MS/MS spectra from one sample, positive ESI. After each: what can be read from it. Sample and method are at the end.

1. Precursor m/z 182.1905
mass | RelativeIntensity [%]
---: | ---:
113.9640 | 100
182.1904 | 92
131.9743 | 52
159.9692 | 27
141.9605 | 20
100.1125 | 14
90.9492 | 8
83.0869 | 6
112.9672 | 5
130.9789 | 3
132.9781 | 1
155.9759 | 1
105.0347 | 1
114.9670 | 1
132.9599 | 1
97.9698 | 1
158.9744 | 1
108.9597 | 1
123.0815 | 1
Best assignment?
Ion formula C12H24N+; adduct and structure open. Much of the strong signal is not assigned to this ion. Elutes at 2.3 min.

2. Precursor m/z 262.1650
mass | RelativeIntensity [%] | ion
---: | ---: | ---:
158.0812 | 100 | C7H12NO3+
172.0993 | 22 | 
123.1172 | 16 | C9H15+
202.1075 | 15 | C9H16NO4+
102.0928 | 14 | 
87.0455 | 10 | 
143.0958 | 10 | 
81.0713 | 8 | 
159.0865 | 8 | 
193.1419 | 7 | 
218.1053 | 7 | 
145.0513 | 6 | 
84.0822 | 3 | 
95.0868 | 3 | 
173.0832 | 3 | 
86.0611 | 3 | 
245.1529 | 2 | 
85.0659 | 2 | 
155.0720 | 2 | 
87.0407 | 2 | 
243.1495 | 2 | 
184.1362 | 2 | 
173.1021 | 2 | 
90.9779 | 2 | 
123.0809 | 2 | 
227.1429 | 2 | 
89.0486 | 1 | 
Best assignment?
Best ion formula, uncertain: C12H24NO5+. Elutes at 2.3 min.

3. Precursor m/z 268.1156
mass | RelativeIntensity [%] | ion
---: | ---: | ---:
186.1125 | 100 | C9H16NO3+
172.0968 | 77 | C8H14NO3+
101.0601 | 66 | C5H9O2+
87.0447 | 39 | C4H7O2+
268.1151 | 29 | precursor
187.1161 | 12 | 
173.1004 | 10 | 
208.0950 | 6 | C9H15NNaO3+
194.0793 | 6 | C8H13NNaO3+
102.0647 | 3 | 
86.0612 | 3 | 
202.1096 | 2 | 
88.0486 | 2 | 
81.0714 | 1 | 
123.1182 | 1 | 
103.0766 | 1 | 
243.0559 | 1 | 
95.0866 | 1 | 
Identity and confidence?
Ion C11H19NNaO5+, likely [M+Na]+ of C11H19NO5; structure open. Another ion of the same compound would help confirm this. Elutes at 2.3 min.

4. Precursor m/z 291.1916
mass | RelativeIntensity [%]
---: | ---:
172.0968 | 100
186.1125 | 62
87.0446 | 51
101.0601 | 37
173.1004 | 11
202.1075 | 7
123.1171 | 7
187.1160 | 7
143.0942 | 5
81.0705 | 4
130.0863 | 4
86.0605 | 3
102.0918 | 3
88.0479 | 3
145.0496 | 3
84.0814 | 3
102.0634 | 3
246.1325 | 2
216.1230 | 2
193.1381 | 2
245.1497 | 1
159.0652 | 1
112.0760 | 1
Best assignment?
Fragments with one fitting formula: 123.1171 C9H15+, 87.0446 C4H7O2+. Candidate ion formulas, none certain: C13H27N2O5+ (81% of fragment height). Elutes at 2.6 min.

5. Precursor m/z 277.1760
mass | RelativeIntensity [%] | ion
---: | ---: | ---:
172.0968 | 100 | C8H14NO3+
87.0446 | 56 | C4H7O2+
173.1027 | 12 | 
158.0812 | 10 | C7H12NO3+
202.1072 | 6 | C9H16NO4+
123.1169 | 5 | C9H15+
86.0607 | 3 | 
261.1373 | 3 | 
149.0233 | 3 | 
155.0724 | 3 | 
213.9263 | 2 | 
130.0880 | 2 | 
88.0489 | 2 | 
232.1219 | 2 | 
173.0836 | 2 | 
145.0513 | 2 | 
186.1149 | 2 | 
174.1030 | 1 | 
101.0607 | 1 | 
What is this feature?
Best ion formula, uncertain: C12H25N2O5+. Elutes at 2.6 min.

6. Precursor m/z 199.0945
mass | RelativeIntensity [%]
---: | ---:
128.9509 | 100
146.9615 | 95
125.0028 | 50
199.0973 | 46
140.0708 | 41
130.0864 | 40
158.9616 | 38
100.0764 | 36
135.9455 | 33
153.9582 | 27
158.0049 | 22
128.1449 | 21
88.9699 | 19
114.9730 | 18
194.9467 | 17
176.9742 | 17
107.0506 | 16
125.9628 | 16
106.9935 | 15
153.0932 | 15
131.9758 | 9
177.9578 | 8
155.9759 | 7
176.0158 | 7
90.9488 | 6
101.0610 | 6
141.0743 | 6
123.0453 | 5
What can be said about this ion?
Fragments with one fitting formula: 123.0453 C7H7O2+, 101.0610 C5H9O2+. Elutes at 2.6 min.

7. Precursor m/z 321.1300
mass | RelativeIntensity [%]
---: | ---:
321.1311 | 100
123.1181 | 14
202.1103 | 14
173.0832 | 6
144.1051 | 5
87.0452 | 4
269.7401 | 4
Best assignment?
Ion formula C15H22NaO6+; adduct and structure open. Another ion of the same compound would help confirm this. Elutes at 2.6 min.

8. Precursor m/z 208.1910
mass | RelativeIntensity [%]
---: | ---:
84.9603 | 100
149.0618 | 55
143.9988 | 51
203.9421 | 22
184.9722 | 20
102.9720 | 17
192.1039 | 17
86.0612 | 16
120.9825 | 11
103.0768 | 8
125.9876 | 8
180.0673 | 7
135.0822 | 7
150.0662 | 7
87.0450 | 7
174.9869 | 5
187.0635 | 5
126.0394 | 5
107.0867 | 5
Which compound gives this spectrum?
Best ion formula, uncertain: C10H26NO3+. The call may need more than this one scan. Much of the strong signal is not assigned to this ion. Elutes at 2.6 min.

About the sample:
Instrument: Q-Exactive
Study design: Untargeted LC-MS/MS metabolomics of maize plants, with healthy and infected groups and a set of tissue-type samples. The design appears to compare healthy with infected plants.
Method: Q-Exactive LC-MS/MS
Run type: blank
Dataset: 3D-Maize I
